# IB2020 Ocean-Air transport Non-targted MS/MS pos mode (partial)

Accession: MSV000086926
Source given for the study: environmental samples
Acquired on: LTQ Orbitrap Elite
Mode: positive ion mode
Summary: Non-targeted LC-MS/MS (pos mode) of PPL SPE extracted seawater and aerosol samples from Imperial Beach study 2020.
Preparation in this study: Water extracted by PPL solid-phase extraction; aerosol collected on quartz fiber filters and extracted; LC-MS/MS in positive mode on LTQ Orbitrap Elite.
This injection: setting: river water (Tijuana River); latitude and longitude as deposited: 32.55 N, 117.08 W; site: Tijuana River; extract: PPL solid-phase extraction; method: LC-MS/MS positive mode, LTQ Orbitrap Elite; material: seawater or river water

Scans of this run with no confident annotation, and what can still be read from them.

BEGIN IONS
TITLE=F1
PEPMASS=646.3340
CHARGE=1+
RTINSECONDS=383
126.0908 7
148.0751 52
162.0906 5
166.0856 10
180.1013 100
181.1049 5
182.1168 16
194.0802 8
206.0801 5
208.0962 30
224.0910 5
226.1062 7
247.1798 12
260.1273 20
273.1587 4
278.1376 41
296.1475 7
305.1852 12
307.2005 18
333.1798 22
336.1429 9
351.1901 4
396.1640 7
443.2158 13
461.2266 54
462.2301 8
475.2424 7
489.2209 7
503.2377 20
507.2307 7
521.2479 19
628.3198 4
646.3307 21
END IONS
Ranked ion formulas (unconfirmed): C33H48N3O10+ (100% of fragment height). If right, neutral C33H47N3O10, [M+H]+. Under C33H48N3O10+: assigned ions: 628.3198 C33H46N3O9+, 521.2479 C26H37N2O9+, 507.2307 C25H35N2O9+, 503.2377 C26H35N2O8+, 489.2209 C25H33N2O8+, 475.2424 C25H35N2O7+, 461.2266 C24H33N2O7+, 443.2158 C24H31N2O6+, 396.1640 C19H26NO8+, 351.1901 C18H27N2O5+, 336.1429 C17H22NO6+, 333.1798 C18H25N2O4+, 307.2005 C17H27N2O3+, 305.1852 C17H25N2O3+, 296.1475 C15H22NO5+, 278.1376 C15H20NO4+, 273.1587 C16H21N2O2+, 260.1273 C15H18NO3+, 247.1798 C15H23N2O+, 226.1062 C11H16NO4+, 224.0910 C11H14NO4+, 208.0962 C11H14NO3+, 206.0801 C11H12NO3+, 194.0802 C10H12NO3+, 182.1168 C10H16NO2+, 180.1013 C10H14NO2+, 166.0856 C9H12NO2+, 162.0906 C10H12NO+, 148.0751 C9H10NO+, 126.0908 C7H12NO+.

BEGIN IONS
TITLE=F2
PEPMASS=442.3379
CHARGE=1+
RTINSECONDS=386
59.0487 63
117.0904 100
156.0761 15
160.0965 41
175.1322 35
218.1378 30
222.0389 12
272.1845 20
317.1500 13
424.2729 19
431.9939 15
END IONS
Best ion formula, uncertain: C21H48NO8+. Class: Organooxygen compounds.
Peak formulas, by exact mass: 59.0487 C3H7O+; 117.0904 C6H13O2+; 160.0965 C7H14NO3+; 175.1322 C9H19O3+; 218.1378 C10H20NO4+

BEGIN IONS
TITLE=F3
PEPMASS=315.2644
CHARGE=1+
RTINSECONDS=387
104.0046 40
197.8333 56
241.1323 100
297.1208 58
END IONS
Best ion formula, uncertain: C17H35N2O3+. A better scan would help confirm this.

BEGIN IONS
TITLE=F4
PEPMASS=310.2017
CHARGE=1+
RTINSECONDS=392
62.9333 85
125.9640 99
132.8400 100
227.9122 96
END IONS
Best ion formula, uncertain: C17H28NO4+.

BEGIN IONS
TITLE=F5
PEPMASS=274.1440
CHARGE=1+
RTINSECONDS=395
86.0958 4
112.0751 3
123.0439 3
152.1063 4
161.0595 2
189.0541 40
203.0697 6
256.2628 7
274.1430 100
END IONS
[M+H]+ of C16H19NO3; best candidate, uncertain: O=C(C=CC=Cc1ccc(O)c(O)c1)N1CCCCC1.
Ranked candidates for C16H19NO3 [M+H]+: 0.62 O=C(C=CC=Cc1ccc(O)c(O)c1)N1CCCCC1; 0.38 other
Peak formulas, by exact mass: 86.0958 C5H12N+ (loss of C11H8O3); 112.0751 C6H10NO+ (loss of C10H10O2); 123.0439 C7H7O2+ (loss of C9H13NO); 152.1063 C9H14NO+ (loss of C7H6O2); 161.0595 C10H9O2+ (loss of C6H11NO); 189.0541 C11H9O3+ (loss of C5H11N); 203.0697 C12H11O3+ (loss of C4H9N); 274.1430 C16H20NO3+ (precursor)

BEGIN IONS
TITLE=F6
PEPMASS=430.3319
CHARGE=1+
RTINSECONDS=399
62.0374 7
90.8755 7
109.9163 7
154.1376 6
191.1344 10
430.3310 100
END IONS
Best ion formula, uncertain: C27H44NO3+.

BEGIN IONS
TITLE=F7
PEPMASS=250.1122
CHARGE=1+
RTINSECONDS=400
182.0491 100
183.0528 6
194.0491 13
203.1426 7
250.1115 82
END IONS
[M+H]+ of C11H15N5S; best candidate, uncertain: N-(3-methylbut-2-enyl)-2-methylsulfanyl-7H-purin-6-amine, CSc1nc(NCC=C(C)C)c2[nH]cnc2n1.
Ranked candidates for C11H15N5S [M+H]+: 0.61 N-(3-methylbut-2-enyl)-2-methylsulfanyl-7H-purin-6-amine, CSc1nc(NCC=C(C)C)c2[nH]cnc2n1; 0.39 other
Peak formulas, by exact mass: 182.0491 C6H8N5S+ (loss of C5H8); 194.0491 C7H8N5S+ (loss of C4H8); 250.1115 C11H16N5S+ (precursor)

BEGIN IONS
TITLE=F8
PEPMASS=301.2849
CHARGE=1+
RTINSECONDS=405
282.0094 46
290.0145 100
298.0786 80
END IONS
Ion formula C17H37N2O2+; adduct and structure open. A better scan would help confirm this.
